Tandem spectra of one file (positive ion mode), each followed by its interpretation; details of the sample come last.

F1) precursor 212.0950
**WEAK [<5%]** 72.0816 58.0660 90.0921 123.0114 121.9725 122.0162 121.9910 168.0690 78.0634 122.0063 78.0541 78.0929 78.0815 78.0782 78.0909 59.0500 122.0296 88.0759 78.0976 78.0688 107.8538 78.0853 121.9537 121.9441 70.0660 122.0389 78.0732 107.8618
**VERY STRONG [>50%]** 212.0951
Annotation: Best ion formula, uncertain: C7H18NO4S+. RT 0.2 min.

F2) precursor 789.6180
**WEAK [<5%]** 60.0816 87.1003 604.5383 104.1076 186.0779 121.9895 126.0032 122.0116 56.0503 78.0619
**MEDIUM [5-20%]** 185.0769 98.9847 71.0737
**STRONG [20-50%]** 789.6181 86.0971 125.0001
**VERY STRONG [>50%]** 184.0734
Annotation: [M+H]+ of PC 36:1, C44H86NO8P. What was isolated is the M+1 isotope of that ion. Confidence 0.90. RT 2.2 min.

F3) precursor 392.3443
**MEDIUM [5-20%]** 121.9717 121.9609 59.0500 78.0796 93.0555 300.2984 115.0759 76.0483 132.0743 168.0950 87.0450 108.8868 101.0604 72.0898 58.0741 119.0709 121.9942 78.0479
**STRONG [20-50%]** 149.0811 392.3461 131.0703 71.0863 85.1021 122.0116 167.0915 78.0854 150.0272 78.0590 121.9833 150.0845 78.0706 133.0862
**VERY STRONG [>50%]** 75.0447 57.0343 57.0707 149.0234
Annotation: By mass alone: 133.0862 C6H13O3+, 119.0709 C5H11O3+, 115.0759 C6H11O2+, 101.0604 C5H9O2+, 93.0555 C3H9O3+, 87.0450 C4H7O2+, 85.1021 C6H13+, 75.0447 C3H7O2+, 71.0863 C5H11+, 59.0500 C3H7O+, 57.0707 C4H9+, 57.0343 C3H5O+. RT 2.6 min.

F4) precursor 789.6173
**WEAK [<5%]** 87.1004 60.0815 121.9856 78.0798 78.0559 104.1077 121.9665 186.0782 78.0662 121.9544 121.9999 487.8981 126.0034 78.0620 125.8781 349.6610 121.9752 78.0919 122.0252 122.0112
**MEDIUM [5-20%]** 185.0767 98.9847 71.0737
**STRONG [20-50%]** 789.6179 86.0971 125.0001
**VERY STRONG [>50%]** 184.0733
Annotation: Probably PC 36:1, C44H86NO8P, as [M+H]+. What was isolated is the M+1 isotope of that ion. Confidence 0.89. RT 6.0 min.

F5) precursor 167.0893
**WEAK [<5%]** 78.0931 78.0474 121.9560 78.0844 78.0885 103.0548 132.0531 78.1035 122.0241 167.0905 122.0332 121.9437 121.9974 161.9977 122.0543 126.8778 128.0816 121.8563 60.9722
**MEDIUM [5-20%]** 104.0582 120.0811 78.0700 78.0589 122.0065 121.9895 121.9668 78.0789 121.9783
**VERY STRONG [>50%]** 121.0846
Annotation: The ion is C9H12NO2+. What was isolated is the M+1 isotope of that ion. RT 6.8 min.

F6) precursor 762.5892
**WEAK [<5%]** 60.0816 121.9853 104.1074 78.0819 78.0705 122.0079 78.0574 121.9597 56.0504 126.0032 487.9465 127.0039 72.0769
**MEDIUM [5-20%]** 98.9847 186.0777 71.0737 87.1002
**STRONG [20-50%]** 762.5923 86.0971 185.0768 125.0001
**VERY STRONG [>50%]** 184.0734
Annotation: Best ion formula, uncertain: C42H83NO8P+. What was isolated is the M+2 isotope of that ion. Confidence 0.67. RT 3.5 min.

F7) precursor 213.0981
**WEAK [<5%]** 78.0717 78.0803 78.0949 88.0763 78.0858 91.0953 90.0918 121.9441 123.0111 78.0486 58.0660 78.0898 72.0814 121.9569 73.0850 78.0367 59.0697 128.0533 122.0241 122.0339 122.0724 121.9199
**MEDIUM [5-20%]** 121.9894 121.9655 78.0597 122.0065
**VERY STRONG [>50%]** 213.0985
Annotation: The ion is C7H18NO4S+. What was isolated is the M+1 isotope of that ion. RT 3.0 min.

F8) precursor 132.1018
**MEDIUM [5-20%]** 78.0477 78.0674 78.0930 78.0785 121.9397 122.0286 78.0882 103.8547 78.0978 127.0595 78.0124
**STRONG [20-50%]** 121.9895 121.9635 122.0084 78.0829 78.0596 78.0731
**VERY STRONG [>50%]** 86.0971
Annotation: The ion is C6H14NO2+. Much of the strong signal is not assigned to this ion. RT 7.2 min.

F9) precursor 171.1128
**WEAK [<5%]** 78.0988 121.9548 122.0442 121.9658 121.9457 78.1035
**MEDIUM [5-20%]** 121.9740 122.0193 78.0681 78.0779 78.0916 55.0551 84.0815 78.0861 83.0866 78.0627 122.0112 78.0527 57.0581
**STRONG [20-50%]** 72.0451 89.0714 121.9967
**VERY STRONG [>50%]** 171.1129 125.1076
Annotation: Best ion formula, uncertain: C8H15N2O2+. Class: Carboxylic acids and derivatives. Confidence 0.54. RT 0.3 min.
Fragment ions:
  m/z 55.0551 C4H7+
  m/z 72.0451 C3H6NO+
  m/z 83.0866 C6H11+
  m/z 84.0815 C5H10N+
  m/z 89.0714 C3H9N2O+
  m/z 125.1076 C7H13N2+
  m/z 171.1129 precursor

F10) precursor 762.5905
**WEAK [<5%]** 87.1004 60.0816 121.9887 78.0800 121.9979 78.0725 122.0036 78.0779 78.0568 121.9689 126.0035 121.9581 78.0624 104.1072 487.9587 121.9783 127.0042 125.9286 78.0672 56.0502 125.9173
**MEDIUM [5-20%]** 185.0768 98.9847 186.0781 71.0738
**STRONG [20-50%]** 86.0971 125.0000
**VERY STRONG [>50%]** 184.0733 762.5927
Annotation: Best ion formula, uncertain: C42H83NO8P+. What was isolated is the M+2 isotope of that ion. Confidence 0.76. RT 5.1 min.

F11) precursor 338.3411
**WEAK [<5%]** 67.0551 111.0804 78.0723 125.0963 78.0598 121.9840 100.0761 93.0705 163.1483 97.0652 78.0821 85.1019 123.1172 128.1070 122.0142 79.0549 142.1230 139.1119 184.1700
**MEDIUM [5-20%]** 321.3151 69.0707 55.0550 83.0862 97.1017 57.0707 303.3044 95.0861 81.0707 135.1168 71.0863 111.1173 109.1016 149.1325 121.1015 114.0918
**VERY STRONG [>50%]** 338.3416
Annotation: The ion is C22H44NO+. Confidence 1.00. RT 2.3 min.
Fragment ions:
  m/z 55.0550 C4H7+
  m/z 57.0707 C4H9+
  m/z 67.0551 C5H7+
  m/z 69.0707 C5H9+
  m/z 71.0863 C5H11+
  m/z 79.0549 C6H7+
  m/z 81.0707 C6H9+
  m/z 83.0862 C6H11+
  m/z 85.1019 C6H13+
  m/z 93.0705 C7H9+
  m/z 95.0861 C7H11+
  m/z 97.0652 C6H9O+
  m/z 97.1017 C7H13+
  m/z 100.0761 C5H10NO+
  m/z 109.1016 C8H13+
  m/z 111.0804 C7H11O+
  m/z 111.1173 C8H15+
  m/z 114.0918 C6H12NO+
  m/z 121.1015 C9H13+
  m/z 123.1172 C9H15+
  m/z 125.0963 C8H13O+
  m/z 128.1070 C7H14NO+
  m/z 135.1168 C10H15+
  m/z 139.1119 C9H15O+
  m/z 142.1230 C8H16NO+
  m/z 149.1325 C11H17+
  m/z 163.1483 C12H19+
  m/z 184.1700 C11H22NO+
  m/z 338.3416 precursor

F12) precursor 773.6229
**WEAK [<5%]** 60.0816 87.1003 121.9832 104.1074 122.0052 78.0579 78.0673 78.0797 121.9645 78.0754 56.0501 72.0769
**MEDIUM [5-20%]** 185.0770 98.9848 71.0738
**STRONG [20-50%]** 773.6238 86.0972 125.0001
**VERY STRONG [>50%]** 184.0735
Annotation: Probably PC O-36:2, C44H86NO7P, as [M+H]+. What was isolated is the M+1 isotope of that ion. Confidence 0.89. RT 4.8 min.

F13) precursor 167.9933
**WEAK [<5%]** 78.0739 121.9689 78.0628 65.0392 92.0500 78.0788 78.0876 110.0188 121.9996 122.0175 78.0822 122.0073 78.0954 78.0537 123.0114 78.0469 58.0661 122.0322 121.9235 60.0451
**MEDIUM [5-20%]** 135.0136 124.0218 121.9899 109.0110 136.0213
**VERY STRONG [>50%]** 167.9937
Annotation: [M+H]+ of C7H5NS2; best candidate, uncertain: 2-Mercaptobenzothiazole, Sc1nc2ccccc2s1. Class: Benzothiazoles. Confidence 0.58. RT 3.8 min.
Fragment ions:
  m/z 65.0392 C5H5+
  m/z 78.0469 C6H6+•
  m/z 92.0500 C6H6N+
  m/z 109.0110 C6H5S+
  m/z 110.0188 C6H6S+•
  m/z 124.0218 C6H6NS+
  m/z 135.0136 C7H5NS+•
  m/z 136.0213 C7H6NS+
  m/z 167.9937 precursor
Candidates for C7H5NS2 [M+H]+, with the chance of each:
  2-Mercaptobenzothiazole, Sc1nc2ccccc2s1: 58%
  none of these: 42%

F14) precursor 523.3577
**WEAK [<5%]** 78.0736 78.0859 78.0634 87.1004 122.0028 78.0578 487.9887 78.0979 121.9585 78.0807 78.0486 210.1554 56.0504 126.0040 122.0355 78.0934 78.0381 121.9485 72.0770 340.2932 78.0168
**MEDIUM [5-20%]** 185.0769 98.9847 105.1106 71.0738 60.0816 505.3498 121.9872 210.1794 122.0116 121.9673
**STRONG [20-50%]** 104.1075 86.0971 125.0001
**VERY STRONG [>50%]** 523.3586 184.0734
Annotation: The ion is C26H53NO7P+. Class: Glycerophospholipids. What was isolated is the M+1 isotope of that ion. Confidence 0.98. RT 2.8 min.

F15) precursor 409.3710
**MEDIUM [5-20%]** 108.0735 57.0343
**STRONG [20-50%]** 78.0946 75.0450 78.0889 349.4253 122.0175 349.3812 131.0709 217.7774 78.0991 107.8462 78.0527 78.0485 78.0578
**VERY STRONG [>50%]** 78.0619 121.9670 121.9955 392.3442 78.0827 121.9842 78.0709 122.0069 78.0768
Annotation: By mass alone: 131.0709 C6H11O3+, 75.0450 C3H7O2+, 57.0343 C3H5O+. RT 2.6 min.

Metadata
Source: Mus musculus
Mass spectrometer: Thermo Q Exactive HF hybrid Orbitrap
Material: cultured cells
Treatment: vehicle (control)
Run details: vehicle: Vehicle; chromatography: HILIC; SeQuant ZIC- pHILIC (150 x 2.1mm, 5um)
Data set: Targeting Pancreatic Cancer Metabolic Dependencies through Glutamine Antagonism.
